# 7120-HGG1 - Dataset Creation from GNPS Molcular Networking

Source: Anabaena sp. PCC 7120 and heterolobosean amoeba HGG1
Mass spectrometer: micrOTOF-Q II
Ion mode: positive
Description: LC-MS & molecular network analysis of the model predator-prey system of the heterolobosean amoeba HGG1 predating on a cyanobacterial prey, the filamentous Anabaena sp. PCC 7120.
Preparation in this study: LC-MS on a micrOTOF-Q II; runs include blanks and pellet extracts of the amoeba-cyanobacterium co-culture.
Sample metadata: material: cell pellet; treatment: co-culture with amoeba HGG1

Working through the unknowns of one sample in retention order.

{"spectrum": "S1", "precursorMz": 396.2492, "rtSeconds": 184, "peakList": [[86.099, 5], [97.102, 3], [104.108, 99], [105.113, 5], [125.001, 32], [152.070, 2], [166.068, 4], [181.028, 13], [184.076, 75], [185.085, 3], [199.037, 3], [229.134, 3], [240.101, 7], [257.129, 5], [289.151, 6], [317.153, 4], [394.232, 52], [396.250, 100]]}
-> C18H39NO6P+; most likely C18H38NO6P as [M+H]+. No structure assigned.

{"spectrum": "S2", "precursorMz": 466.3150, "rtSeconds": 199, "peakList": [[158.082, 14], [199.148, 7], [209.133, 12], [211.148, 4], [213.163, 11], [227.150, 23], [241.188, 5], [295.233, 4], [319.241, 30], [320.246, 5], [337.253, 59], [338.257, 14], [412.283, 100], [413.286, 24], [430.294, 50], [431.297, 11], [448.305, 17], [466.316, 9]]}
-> Tentatively glycocholic acid, CC(CCC(=O)NCC(=O)O)C1CCC2C3C(O)CC4CC(O)CCC4(C)C3CC(O)C12C (C26H43NO6, [M+H]+). Class: Steroids and steroid derivatives.
Chance of each structure for C26H43NO6 [M+H]+: glycocholic acid, CC(CCC(=O)NCC(=O)O)C1CCC2C3C(O)CC4CC(O)CCC4(C)C3CC(O)C12C, p=0.54; CC(CCC(=O)NCC(=O)O)C1CCC2C3(O)CCC4CC(O)CCC4(C)C3CC(O)C12C, p=0.13; CC(CCC(=O)NCC(=O)O)C1CCC2C3CC(O)C4CC(O)CCC4(C)C3CC(O)C12C, p=0.03; something else, p=0.30
Peaks: 158.082 = C7H12NO3+; 199.148 = C15H19+; 209.133 = C16H17+; 211.148 = C16H19+; 213.163 = C16H21+; 319.241 = C24H31+; 337.253 = C24H33O+; 412.283 = C26H38NO3+ loss of 3 H2O; 430.294 = C26H40NO4+ loss of 2 H2O; 448.305 = C26H42NO5+ loss of H2O; 466.316 = precursor

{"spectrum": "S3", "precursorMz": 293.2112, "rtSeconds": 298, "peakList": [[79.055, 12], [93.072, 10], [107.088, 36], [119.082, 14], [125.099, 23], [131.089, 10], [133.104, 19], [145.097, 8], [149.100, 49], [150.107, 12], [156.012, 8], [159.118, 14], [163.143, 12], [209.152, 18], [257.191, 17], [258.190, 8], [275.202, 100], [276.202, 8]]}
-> C18H29O3+; most likely C18H28O3 as [M+H]+. No structure assigned. Some main peaks are unassigned, so the spectrum may be mixed.

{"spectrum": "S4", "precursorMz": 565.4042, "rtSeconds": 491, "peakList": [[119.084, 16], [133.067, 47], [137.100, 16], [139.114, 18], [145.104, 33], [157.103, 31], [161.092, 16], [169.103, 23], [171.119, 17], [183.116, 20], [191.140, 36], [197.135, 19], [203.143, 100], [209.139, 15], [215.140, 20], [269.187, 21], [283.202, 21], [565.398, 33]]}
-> Tentatively VAE 18:5, CCC=CCC=CCC=CCC=CCC=CCC(=O)OCC=C(C)C=CC=C(C)C=CC1=C(C)CCCC1(C)C or a related isomer (C38H54O2, [M+Na]+).
Chance of each structure for C38H54O2 [M+Na]+: VAE 18:5, CCC=CCC=CCC=CCC=CCC=CCC(=O)OCC=C(C)C=CC=C(C)C=CC1=C(C)CCCC1(C)C, p=0.11; something else, p=0.89
Peaks: 183.116 = C14H15+; 191.140 = C11H20NaO+; 215.140 = C13H20NaO+; 269.187 = C17H26NaO+; 283.202 = C18H28NaO+; 565.398 = precursor

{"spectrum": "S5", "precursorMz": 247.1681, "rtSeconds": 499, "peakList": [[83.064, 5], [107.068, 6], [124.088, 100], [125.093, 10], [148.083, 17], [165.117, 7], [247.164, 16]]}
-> Best ion formula, uncertain: C12H19N6+.
Peaks: 124.088 = C6H10N3+; 247.164 = precursor

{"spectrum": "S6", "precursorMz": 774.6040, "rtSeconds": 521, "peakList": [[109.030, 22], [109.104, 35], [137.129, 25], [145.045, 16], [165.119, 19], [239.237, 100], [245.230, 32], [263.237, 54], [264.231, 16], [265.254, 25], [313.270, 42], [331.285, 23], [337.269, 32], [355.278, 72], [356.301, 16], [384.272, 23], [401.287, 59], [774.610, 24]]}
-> Best ion formula, uncertain: C43H85NO8P+.
Peaks: 239.237 = C16H31O+; 263.237 = C18H31O+; 264.231 = C17H30NO+; 265.254 = C18H33O+; 331.285 = C19H39O4+

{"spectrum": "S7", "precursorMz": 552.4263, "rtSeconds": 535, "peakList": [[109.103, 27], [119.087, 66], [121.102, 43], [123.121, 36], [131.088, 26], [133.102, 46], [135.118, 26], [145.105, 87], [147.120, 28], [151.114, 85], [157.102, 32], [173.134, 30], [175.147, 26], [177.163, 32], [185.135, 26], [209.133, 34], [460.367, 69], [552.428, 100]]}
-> Best ion formula, uncertain: C32H58NO6+.
Peaks: 109.103 = C8H13+; 121.102 = C9H13+; 133.102 = C10H13+; 135.118 = C10H15+; 157.102 = C12H13+; 175.147 = C13H19+; 177.163 = C13H21+; 209.133 = C16H17+; 460.367 = C25H50NO6+ loss of C7H8; 552.428 = precursor

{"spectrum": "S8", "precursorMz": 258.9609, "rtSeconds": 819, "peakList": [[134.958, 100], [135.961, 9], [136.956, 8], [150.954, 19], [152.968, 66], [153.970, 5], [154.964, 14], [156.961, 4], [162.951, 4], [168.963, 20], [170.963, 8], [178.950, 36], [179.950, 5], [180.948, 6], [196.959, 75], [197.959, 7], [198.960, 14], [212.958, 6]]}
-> Reads as inorganic or metal-containing ion.

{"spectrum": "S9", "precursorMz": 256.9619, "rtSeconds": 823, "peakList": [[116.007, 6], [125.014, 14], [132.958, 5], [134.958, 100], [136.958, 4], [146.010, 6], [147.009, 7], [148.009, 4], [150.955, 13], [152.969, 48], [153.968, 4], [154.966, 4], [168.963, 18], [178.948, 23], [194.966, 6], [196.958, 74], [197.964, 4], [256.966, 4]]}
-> Reads as inorganic or metal-containing ion.

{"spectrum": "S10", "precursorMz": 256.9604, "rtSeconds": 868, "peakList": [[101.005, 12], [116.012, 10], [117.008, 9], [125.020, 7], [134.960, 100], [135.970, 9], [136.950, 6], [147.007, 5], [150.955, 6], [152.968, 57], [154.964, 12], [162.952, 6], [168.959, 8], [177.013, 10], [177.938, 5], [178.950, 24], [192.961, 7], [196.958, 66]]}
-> Reads as inorganic or metal-containing ion.
